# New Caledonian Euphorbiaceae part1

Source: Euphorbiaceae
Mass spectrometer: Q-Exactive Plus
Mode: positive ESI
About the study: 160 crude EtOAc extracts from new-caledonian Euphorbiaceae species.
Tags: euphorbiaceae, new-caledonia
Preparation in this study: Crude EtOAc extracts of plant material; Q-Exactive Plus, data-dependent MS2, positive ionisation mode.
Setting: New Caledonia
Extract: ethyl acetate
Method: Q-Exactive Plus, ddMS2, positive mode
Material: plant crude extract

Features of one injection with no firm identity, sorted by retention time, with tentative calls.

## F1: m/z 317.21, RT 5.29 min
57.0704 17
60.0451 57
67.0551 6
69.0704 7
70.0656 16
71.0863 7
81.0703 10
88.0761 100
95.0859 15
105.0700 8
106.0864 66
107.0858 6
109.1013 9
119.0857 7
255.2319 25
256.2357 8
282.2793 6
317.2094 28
Low-mass fragments fit 106.0864 C4H12NO2+, 95.0859 C7H11+, 88.0761 C4H10NO+, 70.0656 C4H8N+, 57.0704 C4H9+. No confident formula. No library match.

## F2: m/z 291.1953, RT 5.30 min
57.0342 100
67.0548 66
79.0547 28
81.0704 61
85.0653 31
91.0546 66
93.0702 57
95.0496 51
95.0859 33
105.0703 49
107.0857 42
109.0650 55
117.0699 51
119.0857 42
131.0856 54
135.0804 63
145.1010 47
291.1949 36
Low-mass fragments fit 135.0804 C9H11O+, 93.0702 C7H9+, 91.0546 C7H7+, 81.0704 C6H9+, 67.0548 C5H7+. No confident formula. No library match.

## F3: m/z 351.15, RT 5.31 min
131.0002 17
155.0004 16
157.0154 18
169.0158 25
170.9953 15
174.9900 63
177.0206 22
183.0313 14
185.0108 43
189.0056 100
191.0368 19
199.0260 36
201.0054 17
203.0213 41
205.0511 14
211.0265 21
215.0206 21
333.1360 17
Likely nickel adduct ion: NiC15H33O3S+. (p = 0.80)

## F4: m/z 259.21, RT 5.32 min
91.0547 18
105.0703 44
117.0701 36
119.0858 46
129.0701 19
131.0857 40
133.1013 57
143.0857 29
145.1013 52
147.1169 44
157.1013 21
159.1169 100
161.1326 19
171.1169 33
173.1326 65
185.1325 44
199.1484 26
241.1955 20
No confident formula. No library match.

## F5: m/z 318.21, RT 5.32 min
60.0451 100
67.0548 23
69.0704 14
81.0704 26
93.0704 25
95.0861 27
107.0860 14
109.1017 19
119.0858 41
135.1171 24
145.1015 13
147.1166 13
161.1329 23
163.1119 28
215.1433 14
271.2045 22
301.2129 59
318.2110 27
Low-mass fragments fit 109.1017 C8H13+, 95.0861 C7H11+, 93.0704 C7H9+, 81.0704 C6H9+, 67.0548 C5H7+. No confident formula. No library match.

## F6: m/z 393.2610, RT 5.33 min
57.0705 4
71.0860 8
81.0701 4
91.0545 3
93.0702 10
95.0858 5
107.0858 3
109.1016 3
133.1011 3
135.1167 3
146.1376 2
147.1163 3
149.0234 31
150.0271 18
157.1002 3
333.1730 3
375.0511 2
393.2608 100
Low-mass fragments fit 95.0858 C7H11+, 93.0702 C7H9+, 81.0701 C6H9+, 71.0860 C5H11+, 57.0705 C4H9+. No confident formula. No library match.

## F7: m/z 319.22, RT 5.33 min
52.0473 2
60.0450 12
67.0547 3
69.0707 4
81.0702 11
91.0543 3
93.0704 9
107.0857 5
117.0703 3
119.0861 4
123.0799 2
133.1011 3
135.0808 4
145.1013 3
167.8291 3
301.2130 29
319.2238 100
Low-mass fragments fit 119.0861 C9H11+, 107.0857 C8H11+, 93.0704 C7H9+, 81.0702 C6H9+, 60.0450 C2H6NO+. No confident formula. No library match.

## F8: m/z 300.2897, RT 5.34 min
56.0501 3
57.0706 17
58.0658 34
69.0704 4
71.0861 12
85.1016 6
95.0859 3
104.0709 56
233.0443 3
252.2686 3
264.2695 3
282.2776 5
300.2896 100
Low-mass fragments fit 104.0709 C4H10NO2+, 95.0859 C7H11+, 85.1016 C6H13+, 71.0861 C5H11+, 69.0704 C5H9+. No confident formula. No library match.

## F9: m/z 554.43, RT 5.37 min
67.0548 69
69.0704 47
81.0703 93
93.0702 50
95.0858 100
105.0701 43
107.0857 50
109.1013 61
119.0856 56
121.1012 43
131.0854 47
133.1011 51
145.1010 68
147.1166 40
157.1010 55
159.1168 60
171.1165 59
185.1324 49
Low-mass fragments fit 159.1168 C12H15+, 109.1013 C8H13+, 95.0858 C7H11+, 81.0703 C6H9+, 67.0548 C5H7+. No confident formula. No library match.

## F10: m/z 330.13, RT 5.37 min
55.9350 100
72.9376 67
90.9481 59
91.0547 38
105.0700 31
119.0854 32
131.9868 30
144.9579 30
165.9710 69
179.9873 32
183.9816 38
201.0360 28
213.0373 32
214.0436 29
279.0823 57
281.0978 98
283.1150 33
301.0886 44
Likely iron adduct ion: FeC13H28N3OS+. (p = 0.79)

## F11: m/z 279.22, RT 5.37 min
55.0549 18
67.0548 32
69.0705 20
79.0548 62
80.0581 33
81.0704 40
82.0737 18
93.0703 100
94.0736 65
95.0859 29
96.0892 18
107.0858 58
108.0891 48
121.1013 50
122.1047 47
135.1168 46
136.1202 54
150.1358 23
Low-mass fragments fit 79.0548 C6H7+, 69.0705 C5H9+, 67.0548 C5H7+. No confident formula. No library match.

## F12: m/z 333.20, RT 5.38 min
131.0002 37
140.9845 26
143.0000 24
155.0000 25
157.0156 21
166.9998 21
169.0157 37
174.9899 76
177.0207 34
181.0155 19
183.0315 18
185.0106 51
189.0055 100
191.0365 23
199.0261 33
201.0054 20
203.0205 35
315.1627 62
Likely calcium adduct ion: CaC15H35NO2S+. (p = 0.65)

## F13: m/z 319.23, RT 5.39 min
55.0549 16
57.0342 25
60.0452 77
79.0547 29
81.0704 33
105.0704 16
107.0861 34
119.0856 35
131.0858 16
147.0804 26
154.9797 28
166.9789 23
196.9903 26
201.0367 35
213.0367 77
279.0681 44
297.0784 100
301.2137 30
Low-mass fragments fit 119.0856 C9H11+, 107.0861 C8H11+, 105.0704 C8H9+, 81.0704 C6H9+, 79.0547 C6H7+. No confident formula. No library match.

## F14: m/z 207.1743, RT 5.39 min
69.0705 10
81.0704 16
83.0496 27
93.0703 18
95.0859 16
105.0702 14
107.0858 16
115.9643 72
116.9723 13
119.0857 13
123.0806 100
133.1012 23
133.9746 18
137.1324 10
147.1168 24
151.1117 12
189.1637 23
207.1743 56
Low-mass fragments fit 123.0806 C8H11O+, 95.0859 C7H11+, 93.0703 C7H9+, 83.0496 C5H7O+, 81.0704 C6H9+. No confident formula. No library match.

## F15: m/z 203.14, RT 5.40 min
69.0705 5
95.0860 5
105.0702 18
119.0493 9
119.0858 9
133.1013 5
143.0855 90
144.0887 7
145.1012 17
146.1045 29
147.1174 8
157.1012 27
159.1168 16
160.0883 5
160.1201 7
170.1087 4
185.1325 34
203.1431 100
Low-mass fragments fit 159.1168 C12H15+, 157.1012 C12H13+, 143.0855 C11H11+, 95.0860 C7H11+, 69.0705 C5H9+. No confident formula. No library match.

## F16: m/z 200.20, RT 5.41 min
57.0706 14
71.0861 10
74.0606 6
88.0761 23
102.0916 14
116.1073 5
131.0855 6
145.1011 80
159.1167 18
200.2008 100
Low-mass fragments fit 116.1073 C6H14NO+, 102.0916 C5H12NO+, 88.0761 C4H10NO+, 74.0606 C3H8NO+, 71.0861 C5H11+. No confident formula. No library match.

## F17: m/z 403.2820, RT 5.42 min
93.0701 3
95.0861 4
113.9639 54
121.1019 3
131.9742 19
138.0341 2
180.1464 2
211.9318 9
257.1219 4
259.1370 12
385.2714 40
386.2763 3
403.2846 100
Low-mass fragments fit 95.0861 C7H11+, 93.0701 C7H9+. No confident formula. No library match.

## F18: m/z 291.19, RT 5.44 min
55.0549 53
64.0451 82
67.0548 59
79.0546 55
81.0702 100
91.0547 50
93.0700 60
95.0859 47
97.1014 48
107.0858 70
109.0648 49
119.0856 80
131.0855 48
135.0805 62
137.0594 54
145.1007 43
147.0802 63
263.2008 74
Low-mass fragments fit 119.0856 C9H11+, 107.0858 C8H11+, 93.0700 C7H9+, 81.0702 C6H9+, 67.0548 C5H7+. No confident formula. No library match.

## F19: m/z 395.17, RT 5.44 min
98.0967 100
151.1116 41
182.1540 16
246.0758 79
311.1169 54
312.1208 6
Low-mass fragments fit 151.1116 C10H15O+, 98.0967 C6H12N+. No confident formula. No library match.

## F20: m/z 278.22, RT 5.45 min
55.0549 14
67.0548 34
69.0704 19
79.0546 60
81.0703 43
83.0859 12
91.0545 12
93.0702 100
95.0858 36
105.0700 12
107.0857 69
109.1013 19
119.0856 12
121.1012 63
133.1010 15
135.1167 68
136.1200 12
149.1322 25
Ion formula probably C18H29O2+. The selected precursor is its M+1 isotope peak. (p = 0.72)

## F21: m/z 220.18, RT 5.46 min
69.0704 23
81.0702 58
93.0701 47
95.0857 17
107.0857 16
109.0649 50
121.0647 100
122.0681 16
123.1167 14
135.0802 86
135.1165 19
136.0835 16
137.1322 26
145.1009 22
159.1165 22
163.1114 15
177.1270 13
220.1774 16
Low-mass fragments fit 137.1322 C10H17+, 95.0857 C7H11+, 93.0701 C7H9+, 81.0702 C6H9+, 69.0704 C5H9+. No confident formula. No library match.

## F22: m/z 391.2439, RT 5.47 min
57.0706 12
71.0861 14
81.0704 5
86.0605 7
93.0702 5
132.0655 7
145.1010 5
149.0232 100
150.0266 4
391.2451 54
Low-mass fragments fit 132.0655 C5H10NO3+, 86.0605 C4H8NO+, 81.0704 C6H9+, 71.0861 C5H11+. No confident formula. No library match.

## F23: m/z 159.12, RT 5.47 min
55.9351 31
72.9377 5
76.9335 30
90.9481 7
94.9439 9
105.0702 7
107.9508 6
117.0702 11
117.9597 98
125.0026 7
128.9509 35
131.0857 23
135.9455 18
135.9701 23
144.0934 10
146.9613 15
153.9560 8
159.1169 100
No confident formula. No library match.

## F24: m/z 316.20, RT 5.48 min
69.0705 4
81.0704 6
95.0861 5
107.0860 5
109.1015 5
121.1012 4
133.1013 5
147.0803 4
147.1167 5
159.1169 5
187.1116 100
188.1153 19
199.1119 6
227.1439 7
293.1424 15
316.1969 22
Low-mass fragments fit 109.1015 C8H13+, 95.0861 C7H11+, 81.0704 C6H9+. No confident formula. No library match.

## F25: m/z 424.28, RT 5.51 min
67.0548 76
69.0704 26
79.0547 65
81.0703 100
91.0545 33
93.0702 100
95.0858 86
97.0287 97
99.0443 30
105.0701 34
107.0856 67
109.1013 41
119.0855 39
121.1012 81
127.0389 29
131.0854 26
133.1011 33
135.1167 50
Low-mass fragments fit 97.0287 C5H5O2+, 95.0858 C7H11+, 93.0702 C7H9+, 81.0703 C6H9+, 67.0548 C5H7+. No confident formula. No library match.
